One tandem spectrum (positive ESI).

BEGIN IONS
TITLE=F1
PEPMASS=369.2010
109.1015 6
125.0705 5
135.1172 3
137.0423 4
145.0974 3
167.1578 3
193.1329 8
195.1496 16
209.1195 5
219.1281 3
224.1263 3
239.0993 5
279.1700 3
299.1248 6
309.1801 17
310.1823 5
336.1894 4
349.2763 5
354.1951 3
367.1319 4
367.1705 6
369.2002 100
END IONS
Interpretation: Neutral losses: C2H4O2 to 309.1801. Low-mass fragments fit 135.1172 C10H15+, 109.1015 C8H13+. No formula scored well. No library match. It comes off at 2.7 min.

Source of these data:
Organism or sample type: Cyanobacteria
Mass spectrometer: maXis
Study design: A library of fractions from cyanobacterial collections was profiled by LC-MS/MS for natural product discovery on plates 32, 33 and 34. Runs are fractions of different collections plus solvent blanks; no experimental groups are compared.
Project: Cyanobacteria Plate 32 33 34
MassIVE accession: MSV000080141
